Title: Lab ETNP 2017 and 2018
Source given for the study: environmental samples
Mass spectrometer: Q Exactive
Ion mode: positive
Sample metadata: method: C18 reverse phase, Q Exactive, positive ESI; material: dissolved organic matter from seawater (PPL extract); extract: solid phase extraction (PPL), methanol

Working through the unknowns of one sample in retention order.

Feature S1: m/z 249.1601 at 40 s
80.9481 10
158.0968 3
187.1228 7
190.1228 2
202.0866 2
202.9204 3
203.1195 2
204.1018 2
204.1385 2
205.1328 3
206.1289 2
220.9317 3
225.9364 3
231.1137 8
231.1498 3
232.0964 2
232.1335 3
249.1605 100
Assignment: Ion formula probably C14H21N2O2+. This spectrum alone may not be enough to confirm it.

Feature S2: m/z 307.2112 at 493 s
107.0855 13 C8H11+
119.0856 16 C9H11+ loss of C6H20O6
121.1010 14 C9H13+ loss of C6H18O6
133.1010 14 C10H13+ loss of C5H18O6
145.1011 15 C11H13+ loss of C4H18O6
157.1224 100 C9H17O2+ loss of C6H14O4
159.1169 18 C12H15+ loss of C3H16O6
173.1327 11 C13H17+ loss of C2H14O6
205.1223 12 C13H17O2+ loss of C2H14O4
215.1069 11
229.1228 19
247.1325 20
261.1489 18
261.1845 15
271.1693 16
275.1282 12
289.1432 19
289.1796 31
Assignment: [M+H]+ of C15H30O6; a weak lead is 2-[2-[2-(2-hydroxyethoxy)ethoxy]ethoxy]ethyl heptanoate, CCCCCCC(=O)OCCOCCOCCOCCO or something close to it. (p = 0.51).
Structure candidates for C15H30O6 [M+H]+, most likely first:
0.37 2-[2-[2-(2-hydroxyethoxy)ethoxy]ethoxy]ethyl heptanoate, CCCCCCC(=O)OCCOCCOCCOCCO
0.63 something else

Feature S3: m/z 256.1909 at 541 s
81.0702 8 C6H9+ loss of C8H17NO3
83.0858 5 C6H11+ loss of C8H15NO3
85.0649 15 C5H9O+ loss of C9H17NO2
89.0597 13
93.0698 4 C7H9+ loss of C7H17NO3
95.0857 10 C7H11+ loss of C7H15NO3
97.0650 4 C6H9O+ loss of C8H17NO2
105.0699 100 C8H9+ loss of C6H17NO3
109.1009 5 C8H13+ loss of C6H13NO3
121.1012 11 C9H13+ loss of C5H13NO3
122.1043 4
135.1017 55 C6H15O3+ loss of C8H11N
149.1326 28 C11H17+ loss of C3H9NO3
167.1435 10 C11H19O+ loss of C3H7NO2
224.1673 13
232.9277 12
245.1744 22
250.9376 4
Assignment: C14H26NO3+; most likely C14H22O3 as [M+NH4]+. No structure assigned. (p = 0.83)

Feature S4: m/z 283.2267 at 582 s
81.0700 34 C6H9+
93.0700 17 C7H9+ loss of C10H22O3
95.0855 32 C7H11+ loss of C10H20O3
107.0855 21 C8H11+ loss of C9H20O3
109.1012 29 C8H13+ loss of C9H18O3
119.0855 12 C9H11+ loss of C8H20O3
121.1014 27 C9H13+ loss of C8H18O3
123.1168 17 C9H15+ loss of C8H16O3
133.1012 16 C10H13+ loss of C7H18O3
135.1167 24 C10H15+ loss of C7H16O3
147.1168 14 C11H15+ loss of C6H16O3
149.1324 15 C11H17+ loss of C6H14O3
208.0885 22
222.1041 39
237.1275 100
251.1995 16
265.1223 22
265.2161 60 C17H29O2+ loss of H2O
Assignment: Ion formula probably C17H31O3+. (p = 0.82)

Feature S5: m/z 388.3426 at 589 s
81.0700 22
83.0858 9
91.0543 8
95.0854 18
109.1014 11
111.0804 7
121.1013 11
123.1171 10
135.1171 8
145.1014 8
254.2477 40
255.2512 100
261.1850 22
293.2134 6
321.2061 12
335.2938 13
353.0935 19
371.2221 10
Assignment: By mass alone: 145.1014 C11H13+, 135.1171 C10H15+, 123.1171 C9H15+, 121.1013 C9H13+, 111.0804 C7H11O+, 109.1014 C8H13+, 95.0854 C7H11+, 91.0543 C7H7+, 83.0858 C6H11+, 81.0700 C6H9+.

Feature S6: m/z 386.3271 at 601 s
81.0701 78 C6H9+
93.0700 48 C7H9+
95.0855 86 C7H11+
107.0857 52 C8H11+
109.1014 44 C8H13+
111.0803 40 C7H11O+
121.1010 52 C9H13+
133.1015 69 C10H13+
147.1170 36 C11H15+
149.1322 51 C11H17+
173.1324 35 C13H17+
175.1480 44 C13H19+
207.1015 44
209.1534 95 C13H21O2+ loss of C9H23NO2
228.1963 45 C13H26NO2+ loss of C9H18O2
244.1908 54 C13H26NO3+ loss of C9H18O
319.2262 100
333.2786 75 C22H37O2+ loss of 2 H2O + NH3
Assignment: Ion formula probably C22H44NO4+. This scan alone may not settle the call. (p = 0.84)

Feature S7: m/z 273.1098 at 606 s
85.0286 100 C4H5O2+ loss of C10H13NaO2
95.0857 37 C7H11+ loss of C7H7NaO4
107.0855 35 C8H11+ loss of C6H7NaO4
109.1009 30 C8H13+ loss of C6H5NaO4
121.1015 35 C9H13+ loss of C5H5NaO4
133.1012 48 C10H13+ loss of C4H5NaO4
151.0758 44 C9H11O2+ loss of C5H7NaO2
157.1019 31 C12H13+ loss of C2H5NaO4
159.1172 29 C12H15+ loss of C2H3NaO4
171.1169 39 C13H15+ loss of CH3NaO4
187.1484 51
189.1637 68
213.1641 32
215.1440 29
241.1230 38
255.1376 63
255.1742 50
259.1328 54
Assignment: Ion formula probably C14H18NaO4+. (p = 0.72)

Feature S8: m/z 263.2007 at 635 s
81.0700 35 C6H9+ loss of C11H18O2
93.0698 18 C7H9+ loss of C10H18O2
95.0856 30 C7H11+ loss of C10H16O2
107.0856 23 C8H11+ loss of C9H16O2
109.1013 27 C8H13+ loss of C9H14O2
119.0856 18 C9H11+ loss of C8H16O2
121.1011 24 C9H13+ loss of C8H14O2
123.1167 23 C9H15+ loss of C8H12O2
133.1015 19 C10H13+ loss of C7H14O2
135.1169 16 C10H15+ loss of C7H12O2
147.1169 23 C11H15+ loss of C6H12O2
161.1327 22 C12H17+ loss of C5H10O2
207.0951 16
217.1953 25 C16H25+ loss of CH2O2
227.1796 19 C17H23+ loss of 2 H2O
235.2060 21 C16H27O+ loss of CO
245.1898 24 C17H25O+ loss of H2O
263.2006 100 precursor
Assignment: Composition C17H27O2+; not identified further. This scan alone may not settle the call. (p = 0.97)

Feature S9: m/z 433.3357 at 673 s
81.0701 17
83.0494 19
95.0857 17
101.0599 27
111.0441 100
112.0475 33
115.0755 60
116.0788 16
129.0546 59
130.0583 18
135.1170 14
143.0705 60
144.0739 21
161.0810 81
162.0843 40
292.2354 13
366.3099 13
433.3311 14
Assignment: Ion formula probably C23H46NO6+. What was isolated is the M+1 isotope of that ion. (p = 0.55)

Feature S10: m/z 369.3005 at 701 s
81.0700 17 C6H9+
83.0856 16 C6H11+
93.0700 15 C7H9+
95.0856 23 C7H11+
97.1012 13 C7H13+
107.0853 13 C8H11+
109.1014 11 C8H13+
121.1010 15 C9H13+
129.0912 18 C7H13O2+
135.1168 15 C10H15+
149.1325 10 C11H17+
249.1849 14
263.2004 71
267.1952 20 C16H27O3+ loss of C6H14O
281.2109 100 C17H29O3+ loss of C5H12O
291.2323 23 C19H31O2+ loss of C3H10O2
309.2417 21 C19H33O3+ loss of C3H8O
324.3264 12
Assignment: Ion formula probably C22H41O4+. (p = 0.81)
